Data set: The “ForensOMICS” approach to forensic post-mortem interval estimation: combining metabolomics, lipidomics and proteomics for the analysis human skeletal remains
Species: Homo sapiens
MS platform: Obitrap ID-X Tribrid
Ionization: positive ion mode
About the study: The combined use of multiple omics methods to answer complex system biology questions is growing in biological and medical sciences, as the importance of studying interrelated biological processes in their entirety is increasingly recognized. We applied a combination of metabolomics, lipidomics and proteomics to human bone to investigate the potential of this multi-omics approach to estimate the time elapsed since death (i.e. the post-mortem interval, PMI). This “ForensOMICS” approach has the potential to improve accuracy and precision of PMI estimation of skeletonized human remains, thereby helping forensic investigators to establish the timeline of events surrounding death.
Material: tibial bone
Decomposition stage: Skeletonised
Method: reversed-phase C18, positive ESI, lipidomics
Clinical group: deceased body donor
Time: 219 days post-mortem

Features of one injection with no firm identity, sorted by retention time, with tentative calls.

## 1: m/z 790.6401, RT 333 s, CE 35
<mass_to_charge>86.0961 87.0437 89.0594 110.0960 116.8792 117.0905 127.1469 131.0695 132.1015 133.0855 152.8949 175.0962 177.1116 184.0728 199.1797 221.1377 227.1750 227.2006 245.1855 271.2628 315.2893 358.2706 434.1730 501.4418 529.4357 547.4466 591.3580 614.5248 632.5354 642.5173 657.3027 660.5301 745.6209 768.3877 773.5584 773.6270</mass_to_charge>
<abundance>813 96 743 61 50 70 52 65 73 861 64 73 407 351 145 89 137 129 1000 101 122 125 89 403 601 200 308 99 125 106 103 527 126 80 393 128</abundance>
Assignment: Low-mass fragments fit 132.1015 C6H14NO2+, 131.0695 C6H11O3+, 117.0905 C6H13O2+, 110.0960 C7H12N+, 89.0594 C4H9O2+, 87.0437 C4H7O2+, 86.0961 C5H12N+. Possible markers: 89.0594 (polyethylene glycol unit). The spectrum may be mixed.

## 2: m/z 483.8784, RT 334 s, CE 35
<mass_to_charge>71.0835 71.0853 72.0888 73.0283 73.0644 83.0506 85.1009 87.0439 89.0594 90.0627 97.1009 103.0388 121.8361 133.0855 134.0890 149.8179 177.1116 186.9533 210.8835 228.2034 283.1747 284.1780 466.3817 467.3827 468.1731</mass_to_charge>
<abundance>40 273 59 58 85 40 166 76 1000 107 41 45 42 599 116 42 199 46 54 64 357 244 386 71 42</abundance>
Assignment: Low-mass fragments fit 89.0594 C4H9O2+, 87.0439 C4H7O2+, 85.1009 C6H13+, 73.0644 C4H9O+, 73.0283 C3H5O2+, 71.0853 C5H11+. Possible markers: 89.0594 (polyethylene glycol unit). The spectrum may be mixed.

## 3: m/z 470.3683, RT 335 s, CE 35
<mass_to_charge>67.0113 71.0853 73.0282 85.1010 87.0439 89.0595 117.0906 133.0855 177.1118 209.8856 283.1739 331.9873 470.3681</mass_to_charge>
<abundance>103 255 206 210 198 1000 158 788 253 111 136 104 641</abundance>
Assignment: [M+NH4]+ of C23H48O8; a weak lead is CCCCCCCCCOCCOCCOCCOCCOCCOCCOCCO or something close to it. The spectrum may be mixed.
Annotated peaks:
  470.3681 C23H52NO8+ precursor
  283.1739 C12H27O7+
  177.1118 C8H17O4+
  117.0906 C6H13O2+
  89.0595 C4H9O2+
  87.0439 C4H7O2+
  85.1010 C6H13+
  73.0282 C3H5O2+
  71.0853 C5H11+
Candidates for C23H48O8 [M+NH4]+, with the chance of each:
  CCCCCCCCCOCCOCCOCCOCCOCCOCCOCCO 23%
  CCC(C)CCCCCOCCOCCOCCOCCOCCOCCOCCO (in silico) 3%
  CC(C)CCCCCCOCCOCCOCCOCCOCCOCCOCCO (in silico) 3%
  not listed 71%

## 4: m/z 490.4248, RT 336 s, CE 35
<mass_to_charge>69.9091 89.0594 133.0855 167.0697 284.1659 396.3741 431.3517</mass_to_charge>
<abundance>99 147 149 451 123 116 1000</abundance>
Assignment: Ion formula probably C31H56NO3+.
Annotated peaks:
  431.3517 C28H47O3+
  396.3741 C29H48+•
  167.0697 C9H11O3+

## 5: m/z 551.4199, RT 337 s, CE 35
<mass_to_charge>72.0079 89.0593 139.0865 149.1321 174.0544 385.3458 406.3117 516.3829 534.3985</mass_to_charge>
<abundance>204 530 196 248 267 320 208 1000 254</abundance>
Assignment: Ion formula probably C35H55N2O3+. The spectrum may be mixed.
Annotated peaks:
  516.3829 C35H50NO2+
  385.3458 C27H45O+
  174.0544 C10H8NO2+
  149.1321 C11H17+
  139.0865 C7H11N2O+
  72.0079 C2H2NO2+
Candidates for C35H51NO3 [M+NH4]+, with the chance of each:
  CC(C)CCCC(C)C1CCC2C3CCC4CC(=O)C(C5(O)C(=O)Nc6ccccc65)CC4(C)C3CCC12C 22%
  not listed 78%

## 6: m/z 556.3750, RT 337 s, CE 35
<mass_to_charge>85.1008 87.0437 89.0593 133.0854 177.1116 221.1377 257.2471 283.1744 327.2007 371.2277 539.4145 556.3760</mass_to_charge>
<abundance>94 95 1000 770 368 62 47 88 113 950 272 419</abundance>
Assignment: Ion formula probably C35H51NNaO3+. This ion alone may not settle the call. The spectrum may be mixed.
Annotated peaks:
  556.3760 C35H51NNaO3+ precursor
  257.2471 C16H33O2+
  87.0437 C4H7O2+
  85.1008 C6H13+

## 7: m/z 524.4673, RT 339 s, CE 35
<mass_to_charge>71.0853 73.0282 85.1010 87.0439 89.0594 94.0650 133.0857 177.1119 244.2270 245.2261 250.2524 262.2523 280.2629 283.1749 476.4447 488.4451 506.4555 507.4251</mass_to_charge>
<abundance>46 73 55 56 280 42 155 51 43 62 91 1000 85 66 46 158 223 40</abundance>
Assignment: Ion formula probably C32H62NO4+. This ion alone may not settle the call. The spectrum may be mixed.
Annotated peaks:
  506.4555 C32H60NO3+
  488.4451 C32H58NO2+
  476.4447 C31H58NO2+
  280.2629 C18H34NO+
  262.2523 C18H32N+
  250.2524 C17H32N+
  245.2261 C18H29+
  244.2270 C14H30NO2+
  94.0650 C6H8N+
  87.0439 C4H7O2+
  85.1010 C6H13+
  73.0282 C3H5O2+
  71.0853 C5H11+

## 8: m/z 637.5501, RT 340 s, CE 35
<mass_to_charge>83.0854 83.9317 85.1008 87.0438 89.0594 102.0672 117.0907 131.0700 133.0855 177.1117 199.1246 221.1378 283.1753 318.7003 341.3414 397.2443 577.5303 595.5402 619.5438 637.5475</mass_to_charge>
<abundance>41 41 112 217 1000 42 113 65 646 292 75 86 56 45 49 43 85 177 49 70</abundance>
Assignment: Ion formula probably C38H73N2O5+. This ion alone may not settle the call. The spectrum may be mixed.
Annotated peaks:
  637.5475 C38H73N2O5+ precursor
  595.5402 C36H71N2O4+
  577.5303 C36H69N2O3+
  341.3414 C22H45O2+
  131.0700 C6H11O3+
  117.0907 C6H13O2+
  87.0438 C4H7O2+
  85.1008 C6H13+
  83.0854 C6H11+

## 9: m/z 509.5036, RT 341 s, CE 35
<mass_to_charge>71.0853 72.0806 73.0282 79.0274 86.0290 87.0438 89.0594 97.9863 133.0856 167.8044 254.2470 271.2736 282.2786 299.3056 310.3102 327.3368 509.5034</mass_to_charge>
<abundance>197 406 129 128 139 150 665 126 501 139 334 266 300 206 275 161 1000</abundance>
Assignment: Low-mass fragments fit 89.0594 C4H9O2+, 87.0438 C4H7O2+, 73.0282 C3H5O2+, 72.0806 C4H10N+, 71.0853 C5H11+. Possible markers: 89.0594 (polyethylene glycol unit). The spectrum may be mixed.

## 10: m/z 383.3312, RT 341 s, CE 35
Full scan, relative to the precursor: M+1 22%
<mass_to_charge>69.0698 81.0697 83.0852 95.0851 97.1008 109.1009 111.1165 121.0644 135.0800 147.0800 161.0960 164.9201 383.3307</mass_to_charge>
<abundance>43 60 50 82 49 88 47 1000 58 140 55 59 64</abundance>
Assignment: Ion formula probably C27H43O+. Possibly formed in the source.
Annotated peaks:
  383.3307 C27H43O+ precursor
  161.0960 C11H13O+
  147.0800 C10H11O+
  135.0800 C9H11O+
  121.0644 C8H9O+
  111.1165 C8H15+
  109.1009 C8H13+
  97.1008 C7H13+
  95.0851 C7H11+
  83.0852 C6H11+
  81.0697 C6H9+
  69.0698 C5H9+

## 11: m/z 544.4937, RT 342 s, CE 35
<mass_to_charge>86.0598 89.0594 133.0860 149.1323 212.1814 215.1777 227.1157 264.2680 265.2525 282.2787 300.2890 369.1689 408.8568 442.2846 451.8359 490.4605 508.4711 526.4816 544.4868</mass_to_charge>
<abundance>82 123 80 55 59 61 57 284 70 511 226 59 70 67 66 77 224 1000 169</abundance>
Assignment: Tentatively the lipid Cer 32:0;O4 (C32H65NO5, [M+H]+).
Annotated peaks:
  544.4868 C32H66NO5+ precursor
  526.4816 C32H64NO4+
  508.4711 C32H62NO3+
  490.4605 C32H60NO2+
  300.2890 C18H38NO2+
  282.2787 C18H36NO+
  265.2525 C18H33O+
  264.2680 C18H34N+
  149.1323 C11H17+
  86.0598 C4H8NO+

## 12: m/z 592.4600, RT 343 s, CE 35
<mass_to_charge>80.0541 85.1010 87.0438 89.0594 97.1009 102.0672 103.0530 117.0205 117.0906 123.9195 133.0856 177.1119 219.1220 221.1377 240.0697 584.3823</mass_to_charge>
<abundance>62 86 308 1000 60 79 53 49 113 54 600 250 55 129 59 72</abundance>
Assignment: Low-mass fragments fit 117.0906 C6H13O2+, 97.1009 C7H13+, 89.0594 C4H9O2+, 87.0438 C4H7O2+, 85.1010 C6H13+. Possible markers: 89.0594 (polyethylene glycol unit).

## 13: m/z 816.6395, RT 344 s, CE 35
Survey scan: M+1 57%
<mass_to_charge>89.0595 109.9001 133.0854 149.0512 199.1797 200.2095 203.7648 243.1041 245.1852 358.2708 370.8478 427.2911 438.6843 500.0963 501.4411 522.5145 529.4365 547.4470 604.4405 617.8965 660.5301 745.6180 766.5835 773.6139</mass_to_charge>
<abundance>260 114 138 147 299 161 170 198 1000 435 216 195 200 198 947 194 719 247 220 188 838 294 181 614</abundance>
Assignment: Low-mass fragments fit 89.0595 C4H9O2+. Possible markers: 89.0595 (polyethylene glycol unit).

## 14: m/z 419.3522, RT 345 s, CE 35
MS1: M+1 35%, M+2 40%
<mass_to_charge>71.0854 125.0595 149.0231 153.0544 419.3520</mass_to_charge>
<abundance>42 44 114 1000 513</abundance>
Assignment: Ion C27H47O3+, likely [M+H]+ of C27H46O3; structure open.
Annotated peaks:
  419.3520 C27H47O3+ precursor
  153.0544 C8H9O3+
  125.0595 C7H9O2+
  71.0854 C5H11+
Candidates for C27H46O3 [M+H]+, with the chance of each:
  CCCCCCCCCCCCCCCCCCCCC1=CC(=O)C=C(OC)C1=O (in silico) 8%
  COc1c(O)cc(O)cc1CCC(C)CCCC(C)CCCC(C)CCC=C(C)C 4%
  not listed 88%

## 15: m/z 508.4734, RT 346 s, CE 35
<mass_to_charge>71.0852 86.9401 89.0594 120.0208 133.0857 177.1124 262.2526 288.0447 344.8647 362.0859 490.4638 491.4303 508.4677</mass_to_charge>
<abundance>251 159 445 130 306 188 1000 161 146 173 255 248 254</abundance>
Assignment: Tentatively the lipid Cer 32:2;O2 (C32H61NO3, [M+H]+).
Annotated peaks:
  508.4677 C32H62NO3+ precursor
  262.2526 C18H32N+
  71.0852 C5H11+

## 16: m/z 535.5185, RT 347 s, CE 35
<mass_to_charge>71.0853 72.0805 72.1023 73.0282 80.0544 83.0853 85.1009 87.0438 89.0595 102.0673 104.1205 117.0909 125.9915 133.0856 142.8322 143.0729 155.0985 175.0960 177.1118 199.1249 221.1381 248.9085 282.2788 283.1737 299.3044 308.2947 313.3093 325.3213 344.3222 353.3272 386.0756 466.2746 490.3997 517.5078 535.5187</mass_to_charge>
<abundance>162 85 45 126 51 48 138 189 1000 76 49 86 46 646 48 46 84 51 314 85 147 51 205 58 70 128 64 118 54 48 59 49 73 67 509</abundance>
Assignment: Low-mass fragments fit 117.0909 C6H13O2+, 89.0595 C4H9O2+, 87.0438 C4H7O2+, 85.1009 C6H13+, 73.0282 C3H5O2+, 72.0805 C4H10N+, 71.0853 C5H11+. Possible markers: 89.0595 (polyethylene glycol unit). The spectrum may be mixed.
